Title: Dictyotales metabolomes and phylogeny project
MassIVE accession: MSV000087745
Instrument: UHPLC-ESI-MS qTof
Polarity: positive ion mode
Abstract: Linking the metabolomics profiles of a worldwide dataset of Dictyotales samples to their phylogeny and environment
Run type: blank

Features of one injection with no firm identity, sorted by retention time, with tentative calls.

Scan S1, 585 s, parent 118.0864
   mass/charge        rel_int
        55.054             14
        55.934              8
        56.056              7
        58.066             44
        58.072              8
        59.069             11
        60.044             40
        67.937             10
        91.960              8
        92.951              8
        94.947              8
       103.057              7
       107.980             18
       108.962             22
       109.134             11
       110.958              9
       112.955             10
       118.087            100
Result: The ion is C5H12NO2+.

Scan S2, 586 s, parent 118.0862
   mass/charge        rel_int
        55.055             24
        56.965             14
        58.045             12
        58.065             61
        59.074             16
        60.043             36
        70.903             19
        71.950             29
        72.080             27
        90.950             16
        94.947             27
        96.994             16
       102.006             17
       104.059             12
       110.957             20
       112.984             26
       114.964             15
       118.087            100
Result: Assigned ions: 60.043 C2H6NO+, 58.065 C3H8N+. The ion is C5H12NO2+.

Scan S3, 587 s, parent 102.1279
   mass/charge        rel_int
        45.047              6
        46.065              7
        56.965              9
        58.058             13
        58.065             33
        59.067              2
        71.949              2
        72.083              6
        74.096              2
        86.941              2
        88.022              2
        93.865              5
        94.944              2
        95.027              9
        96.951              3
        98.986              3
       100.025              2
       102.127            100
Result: C6H16N+; most likely C6H15N as [M+H]+. No structure assigned.

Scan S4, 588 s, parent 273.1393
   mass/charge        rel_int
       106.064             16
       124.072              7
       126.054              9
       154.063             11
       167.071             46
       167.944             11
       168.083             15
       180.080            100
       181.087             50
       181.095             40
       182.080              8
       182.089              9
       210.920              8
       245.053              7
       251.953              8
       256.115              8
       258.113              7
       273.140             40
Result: Ion formula probably C19H17N2+. A better scan would help confirm this.

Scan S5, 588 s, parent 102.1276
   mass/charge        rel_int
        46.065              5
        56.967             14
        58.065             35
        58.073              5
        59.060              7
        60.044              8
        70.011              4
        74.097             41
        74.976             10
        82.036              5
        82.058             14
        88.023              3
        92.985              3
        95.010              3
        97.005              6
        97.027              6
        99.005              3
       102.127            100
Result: Tentatively Triethylamine, CCN(CC)CC (C6H15N, [M+H]+). Likely class: Organonitrogen compounds. Confidence 0.61.
Chance of each structure for C6H15N [M+H]+: Triethylamine, CCN(CC)CC (61%); none of these (39%)

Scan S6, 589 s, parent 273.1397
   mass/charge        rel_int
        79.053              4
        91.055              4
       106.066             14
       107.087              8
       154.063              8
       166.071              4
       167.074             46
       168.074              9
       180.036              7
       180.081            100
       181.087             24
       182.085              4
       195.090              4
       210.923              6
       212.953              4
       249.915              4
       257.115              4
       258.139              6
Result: Ion formula probably C19H17N2+. A better scan would help confirm this. Confidence 0.80.

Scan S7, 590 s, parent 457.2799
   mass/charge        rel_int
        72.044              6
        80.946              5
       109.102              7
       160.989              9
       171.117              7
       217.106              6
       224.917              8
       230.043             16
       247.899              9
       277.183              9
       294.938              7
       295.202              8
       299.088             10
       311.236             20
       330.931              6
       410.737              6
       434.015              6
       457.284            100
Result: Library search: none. Formula: undetermined.

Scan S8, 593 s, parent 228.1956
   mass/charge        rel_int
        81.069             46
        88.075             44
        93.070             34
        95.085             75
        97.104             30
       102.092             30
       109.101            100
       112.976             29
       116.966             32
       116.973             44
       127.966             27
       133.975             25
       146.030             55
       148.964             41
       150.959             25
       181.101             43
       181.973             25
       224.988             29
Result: Peaks explained: 109.101 C8H13+, 95.085 C7H11+. The ion is C13H26NO2+. Some main peaks are unassigned, so the spectrum may be mixed.

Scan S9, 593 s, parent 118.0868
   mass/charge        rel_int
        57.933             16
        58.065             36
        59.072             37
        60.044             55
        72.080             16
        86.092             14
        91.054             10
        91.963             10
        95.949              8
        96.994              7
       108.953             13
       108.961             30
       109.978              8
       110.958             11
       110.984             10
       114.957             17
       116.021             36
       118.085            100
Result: The ion is C5H12NO2+. A better scan would help confirm this.

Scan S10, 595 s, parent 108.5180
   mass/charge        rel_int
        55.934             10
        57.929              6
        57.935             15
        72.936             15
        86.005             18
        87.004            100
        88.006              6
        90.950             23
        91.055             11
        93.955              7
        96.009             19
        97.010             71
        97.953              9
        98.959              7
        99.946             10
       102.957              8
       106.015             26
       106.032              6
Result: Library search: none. Formula: undetermined.

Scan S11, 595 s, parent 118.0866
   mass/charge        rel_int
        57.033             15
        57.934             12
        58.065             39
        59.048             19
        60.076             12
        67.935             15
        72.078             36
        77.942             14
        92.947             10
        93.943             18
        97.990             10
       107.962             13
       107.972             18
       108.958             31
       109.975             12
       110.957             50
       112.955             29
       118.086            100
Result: The ion is C5H12NO2+. A better scan would help confirm this. Some main peaks are unassigned, so the spectrum may be mixed.

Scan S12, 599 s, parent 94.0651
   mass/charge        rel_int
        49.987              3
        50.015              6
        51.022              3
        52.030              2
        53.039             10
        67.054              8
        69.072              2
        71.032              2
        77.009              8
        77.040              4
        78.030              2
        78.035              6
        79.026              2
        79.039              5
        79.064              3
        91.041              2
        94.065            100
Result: Fragment formulas: 67.054 C5H7+, 53.039 C4H5+. The ion is C6H8N+.

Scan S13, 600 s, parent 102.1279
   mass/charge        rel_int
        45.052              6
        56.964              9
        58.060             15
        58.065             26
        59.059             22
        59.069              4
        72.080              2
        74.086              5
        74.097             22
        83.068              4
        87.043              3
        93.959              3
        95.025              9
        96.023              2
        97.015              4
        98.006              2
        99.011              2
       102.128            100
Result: Fragment formulas: 74.097 C4H12N+, 58.065 C3H8N+. C6H16N+; most likely C6H15N as [M+H]+. No structure assigned.

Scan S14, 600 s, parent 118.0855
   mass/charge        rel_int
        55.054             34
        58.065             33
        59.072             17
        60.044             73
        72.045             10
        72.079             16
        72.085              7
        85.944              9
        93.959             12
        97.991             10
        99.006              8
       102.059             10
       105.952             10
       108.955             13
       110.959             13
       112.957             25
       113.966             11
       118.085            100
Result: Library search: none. Candidate ion formulas, none certain: C5H12NO2+ 0.17. Neutral losses: CH2O2 to 72.079, C2H6O to 72.045, C2H4O2 to 58.065.

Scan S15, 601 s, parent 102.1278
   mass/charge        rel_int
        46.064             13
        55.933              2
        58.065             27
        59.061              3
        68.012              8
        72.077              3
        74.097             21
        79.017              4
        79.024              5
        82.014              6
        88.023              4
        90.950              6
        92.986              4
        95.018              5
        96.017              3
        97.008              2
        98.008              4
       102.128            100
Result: Peaks explained: 74.097 C4H12N+, 58.065 C3H8N+, 46.064 C2H8N+. C6H16N+; most likely C6H15N as [M+H]+. No structure assigned. Likely class: Organonitrogen compounds. Confidence 0.90.
Chance of each structure for C6H15N [M+H]+: Triethylamine, CCN(CC)CC (39%); hexylamine, CCCCCCN (25%); 1,3-Dimethylbutylamine, CC(C)CC(C)N (4%); none of these (32%)

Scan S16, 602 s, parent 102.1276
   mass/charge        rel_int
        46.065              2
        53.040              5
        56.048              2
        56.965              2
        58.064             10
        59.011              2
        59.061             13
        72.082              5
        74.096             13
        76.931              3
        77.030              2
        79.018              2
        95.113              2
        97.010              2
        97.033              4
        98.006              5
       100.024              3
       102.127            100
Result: Peaks explained: 74.096 C4H12N+, 72.082 C4H10N+, 46.065 C2H8N+. C6H16N+; most likely C6H15N as [M+H]+. No structure assigned.

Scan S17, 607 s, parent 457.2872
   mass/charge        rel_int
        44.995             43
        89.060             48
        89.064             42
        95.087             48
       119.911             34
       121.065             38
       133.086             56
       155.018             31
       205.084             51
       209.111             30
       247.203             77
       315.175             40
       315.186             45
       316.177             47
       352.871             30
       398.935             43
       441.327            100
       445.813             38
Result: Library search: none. Formula: undetermined.

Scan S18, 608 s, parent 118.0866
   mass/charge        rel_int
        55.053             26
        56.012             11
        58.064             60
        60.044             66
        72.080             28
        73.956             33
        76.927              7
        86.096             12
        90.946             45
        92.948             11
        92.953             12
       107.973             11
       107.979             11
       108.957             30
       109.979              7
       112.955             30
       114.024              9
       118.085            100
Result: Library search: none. Formula: undetermined. Neutral losses: CH2O2 to 72.080.

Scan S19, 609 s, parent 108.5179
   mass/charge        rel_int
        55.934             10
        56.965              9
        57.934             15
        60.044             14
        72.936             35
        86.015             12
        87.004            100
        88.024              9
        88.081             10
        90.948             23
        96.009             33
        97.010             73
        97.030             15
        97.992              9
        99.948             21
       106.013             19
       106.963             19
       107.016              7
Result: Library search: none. Formula: undetermined.

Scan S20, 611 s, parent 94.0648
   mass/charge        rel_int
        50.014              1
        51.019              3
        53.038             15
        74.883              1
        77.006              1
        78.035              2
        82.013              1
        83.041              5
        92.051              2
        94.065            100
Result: The ion is C6H8N+. A better scan would help confirm this. Confidence 0.98.

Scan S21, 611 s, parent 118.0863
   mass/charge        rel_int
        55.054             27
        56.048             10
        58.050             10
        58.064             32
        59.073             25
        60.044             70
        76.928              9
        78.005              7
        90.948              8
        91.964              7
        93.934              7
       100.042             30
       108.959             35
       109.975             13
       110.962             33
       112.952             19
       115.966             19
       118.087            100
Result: The ion is C5H12NO2+.

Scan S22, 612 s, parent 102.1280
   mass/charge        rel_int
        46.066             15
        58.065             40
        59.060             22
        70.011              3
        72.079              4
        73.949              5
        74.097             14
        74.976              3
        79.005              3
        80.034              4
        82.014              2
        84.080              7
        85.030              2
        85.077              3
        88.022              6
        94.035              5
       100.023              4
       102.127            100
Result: C6H16N+; most likely C6H15N as [M+H]+. No structure assigned. Likely class: Organonitrogen compounds. A better scan would help confirm this. Confidence 0.91.
Chance of each structure for C6H15N [M+H]+: Triethylamine, CCN(CC)CC (46%); none of these (54%)

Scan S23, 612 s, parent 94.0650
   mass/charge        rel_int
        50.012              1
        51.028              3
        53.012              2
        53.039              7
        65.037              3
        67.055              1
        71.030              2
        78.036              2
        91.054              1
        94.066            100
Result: The ion is C6H8N+.

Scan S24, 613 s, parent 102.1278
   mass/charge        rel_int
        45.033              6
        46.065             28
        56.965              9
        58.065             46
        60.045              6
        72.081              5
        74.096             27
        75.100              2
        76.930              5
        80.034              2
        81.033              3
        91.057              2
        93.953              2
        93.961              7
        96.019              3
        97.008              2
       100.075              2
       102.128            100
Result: Tentatively Triethylamine, CCN(CC)CC (C6H15N, [M+H]+). Likely class: Organonitrogen compounds. A better scan would help confirm this. Confidence 0.61.
Chance of each structure for C6H15N [M+H]+: Triethylamine, CCN(CC)CC (61%); none of these (39%)

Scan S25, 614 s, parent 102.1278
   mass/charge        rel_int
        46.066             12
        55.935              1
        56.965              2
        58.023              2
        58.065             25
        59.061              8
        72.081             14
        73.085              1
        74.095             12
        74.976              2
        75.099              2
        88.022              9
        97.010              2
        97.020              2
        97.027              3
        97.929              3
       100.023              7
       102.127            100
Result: Tentatively Triethylamine, CCN(CC)CC (C6H15N, [M+H]+). Likely class: Organonitrogen compounds. Confidence 0.63.
Chance of each structure for C6H15N [M+H]+: Triethylamine, CCN(CC)CC (63%); none of these (37%)
